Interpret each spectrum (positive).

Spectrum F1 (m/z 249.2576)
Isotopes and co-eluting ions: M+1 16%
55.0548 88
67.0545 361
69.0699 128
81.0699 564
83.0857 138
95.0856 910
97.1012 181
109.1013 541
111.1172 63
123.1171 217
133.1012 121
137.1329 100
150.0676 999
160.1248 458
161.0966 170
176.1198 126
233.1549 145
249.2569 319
Composition C18H33+; not identified further. tR 996 s. CE 32.
Structure candidates for C18H34O [M+H-H2O]+, most likely first: octadeca-10,12-dien-9-ol, CCCCCC=CC=CC(O)CCCCCCCC, p=13%; octadeca-9,12-dien-8-ol, CCCCCC=CCC=CC(O)CCCCCCC, p=11%; octadeca-8,10-dien-7-ol, CCCCCCCC=CC=CC(O)CCCCCC, p=11%; octadeca-7,9-dien-6-ol, CCCCCCCCC=CC=CC(O)CCCCC, p=5%; other, p=60%
Assigned peaks: 249.2569: C18H33+ (precursor); 137.1329: C10H17+; 123.1171: C9H15+; 111.1172: C8H15+; 109.1013: C8H13+; 97.1012: C7H13+; 95.0856: C7H11+; 83.0857: C6H11+; 81.0699: C6H9+; 69.0699: C5H9+; 67.0545: C5H7+; 55.0548: C4H7+

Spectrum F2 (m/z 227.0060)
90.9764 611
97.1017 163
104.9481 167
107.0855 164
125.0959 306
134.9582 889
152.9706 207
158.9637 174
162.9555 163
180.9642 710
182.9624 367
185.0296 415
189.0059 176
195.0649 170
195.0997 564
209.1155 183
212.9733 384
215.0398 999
Probably not a sample metabolite as such: nickel adduct ion, NiC6H12NO3Na+. The spectrum may be mixed. tR 999 s. CE 32.

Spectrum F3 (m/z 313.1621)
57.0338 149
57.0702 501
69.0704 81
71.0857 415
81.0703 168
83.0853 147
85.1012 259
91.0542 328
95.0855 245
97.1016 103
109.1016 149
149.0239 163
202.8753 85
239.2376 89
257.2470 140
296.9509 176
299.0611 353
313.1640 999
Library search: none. No formula scored well. Low-mass fragments fit 109.1016 C8H13+, 97.1016 C7H13+, 95.0855 C7H11+, 91.0542 C7H7+, 85.1012 C6H13+, 83.0853 C6H11+, 81.0703 C6H9+, 71.0857 C5H11+, 69.0704 C5H9+, 57.0702 C4H9+, 57.0338 C3H5O+. Commonly read as 91.0542 (benzyl or tropylium), though other structures fit. The spectrum may be mixed. tR 999 s. CE 32.

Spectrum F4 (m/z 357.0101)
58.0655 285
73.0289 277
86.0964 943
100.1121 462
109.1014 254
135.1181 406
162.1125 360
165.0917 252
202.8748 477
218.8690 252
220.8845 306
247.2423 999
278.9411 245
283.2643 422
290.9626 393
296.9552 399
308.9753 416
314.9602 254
Likely inorganic or metal-containing ion. This scan alone may not settle the call. tR 999 s. CE 32.

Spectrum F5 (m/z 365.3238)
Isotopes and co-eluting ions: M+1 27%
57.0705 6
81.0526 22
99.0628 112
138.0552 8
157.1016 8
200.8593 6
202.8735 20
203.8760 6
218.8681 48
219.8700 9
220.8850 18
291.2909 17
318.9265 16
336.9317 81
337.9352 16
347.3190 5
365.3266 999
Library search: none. No formula scored well. Low-mass fragments fit 157.1016 C12H13+, 138.0552 C7H8NO2+, 57.0705 C4H9+. tR 996 s. CE 32.

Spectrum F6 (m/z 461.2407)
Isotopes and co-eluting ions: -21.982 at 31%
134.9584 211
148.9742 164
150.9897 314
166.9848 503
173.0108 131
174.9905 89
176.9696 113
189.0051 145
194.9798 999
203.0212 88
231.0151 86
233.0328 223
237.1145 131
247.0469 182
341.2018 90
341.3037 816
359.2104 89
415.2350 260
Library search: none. No formula scored well. Neutral losses: CH2O2 to 415.2350. tR 1000 s. CE 32.

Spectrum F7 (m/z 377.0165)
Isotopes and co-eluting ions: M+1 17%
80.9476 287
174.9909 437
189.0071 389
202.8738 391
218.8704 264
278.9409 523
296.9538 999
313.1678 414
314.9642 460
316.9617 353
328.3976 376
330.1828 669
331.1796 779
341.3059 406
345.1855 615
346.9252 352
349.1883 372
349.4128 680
Likely inorganic or metal-containing ion. This scan alone may not settle the call. tR 999 s. CE 32.

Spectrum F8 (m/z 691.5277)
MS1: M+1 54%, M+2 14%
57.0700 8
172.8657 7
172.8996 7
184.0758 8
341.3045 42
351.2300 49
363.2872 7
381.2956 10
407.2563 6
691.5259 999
Tentative composition C43H72NaO5+. tR 1000 s. CE 32.
Assigned peaks: 691.5259: C43H72NaO5+ (precursor); 407.2563: C25H36NaO3+; 363.2872: C21H40NaO3+; 351.2300: C22H32NaO2+; 341.3045: C21H41O3+; 57.0700: C4H9+

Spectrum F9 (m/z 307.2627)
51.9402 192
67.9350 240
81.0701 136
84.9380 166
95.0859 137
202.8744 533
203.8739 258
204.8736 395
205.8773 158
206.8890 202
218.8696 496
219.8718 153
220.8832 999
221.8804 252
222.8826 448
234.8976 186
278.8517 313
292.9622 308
Composition C20H35O2+; not identified further. This scan alone may not settle the call. Some main peaks are unassigned, so the spectrum may be mixed. The spectrum may be mixed. tR 999 s. CE 32.

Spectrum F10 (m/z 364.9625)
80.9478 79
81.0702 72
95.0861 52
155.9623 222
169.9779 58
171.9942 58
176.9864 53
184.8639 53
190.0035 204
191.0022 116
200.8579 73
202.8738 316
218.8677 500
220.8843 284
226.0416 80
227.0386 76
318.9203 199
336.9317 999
Likely inorganic or metal-containing ion. This scan alone may not settle the call. The spectrum may be mixed. tR 998 s. CE 32.

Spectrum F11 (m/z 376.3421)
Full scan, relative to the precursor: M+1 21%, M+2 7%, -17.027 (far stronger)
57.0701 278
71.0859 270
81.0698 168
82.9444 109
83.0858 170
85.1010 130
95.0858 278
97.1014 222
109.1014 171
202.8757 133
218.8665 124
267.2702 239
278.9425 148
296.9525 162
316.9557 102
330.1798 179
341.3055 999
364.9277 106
Tentatively the lipid MG 18:0 (C21H42O4, [M+NH4]+). tR 996 s. CE 32.
Assigned peaks: 341.3055: C21H41O3+ loss of H2O + NH3; 109.1014: C8H13+; 97.1014: C7H13+; 95.0858: C7H11+; 85.1010: C6H13+; 83.0858: C6H11+; 81.0698: C6H9+; 71.0859: C5H11+; 57.0701: C4H9+

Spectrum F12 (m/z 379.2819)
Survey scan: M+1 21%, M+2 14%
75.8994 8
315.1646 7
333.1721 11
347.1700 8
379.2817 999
Composition C21H40NaO4+; not identified further. This ion alone may not settle the call. tR 997 s. CE 32.

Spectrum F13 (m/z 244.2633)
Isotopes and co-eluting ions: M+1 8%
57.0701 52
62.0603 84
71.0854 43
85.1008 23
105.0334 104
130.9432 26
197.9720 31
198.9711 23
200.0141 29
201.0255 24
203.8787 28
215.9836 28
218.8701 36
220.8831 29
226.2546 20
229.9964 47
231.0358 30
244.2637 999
Ion C15H34NO+, likely [M+H]+ of C15H33NO; structure open. tR 999 s. CE 32.

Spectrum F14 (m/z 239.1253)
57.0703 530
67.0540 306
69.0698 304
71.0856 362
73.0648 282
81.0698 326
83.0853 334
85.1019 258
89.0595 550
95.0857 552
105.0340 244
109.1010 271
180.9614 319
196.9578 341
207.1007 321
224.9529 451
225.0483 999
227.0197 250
Tentative composition C11H20NaO4+. The spectrum may be mixed. tR 997 s. CE 32.
Assigned peaks: 109.1010: C8H13+; 105.0340: C7H5O+; 95.0857: C7H11+; 89.0595: C4H9O2+; 85.1019: C6H13+; 83.0853: C6H11+; 81.0698: C6H9+; 73.0648: C4H9O+; 71.0856: C5H11+; 69.0698: C5H9+; 67.0540: C5H7+; 57.0703: C4H9+

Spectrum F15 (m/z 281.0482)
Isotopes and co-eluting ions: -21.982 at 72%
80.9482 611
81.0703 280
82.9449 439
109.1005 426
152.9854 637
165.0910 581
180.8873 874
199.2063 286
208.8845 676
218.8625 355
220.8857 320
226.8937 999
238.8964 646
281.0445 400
Likely inorganic or metal-containing ion. tR 999 s. CE 32.

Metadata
MS platform: Thermo Q Exactive HF-X Orbitrap
Run type: pooled QC
Sample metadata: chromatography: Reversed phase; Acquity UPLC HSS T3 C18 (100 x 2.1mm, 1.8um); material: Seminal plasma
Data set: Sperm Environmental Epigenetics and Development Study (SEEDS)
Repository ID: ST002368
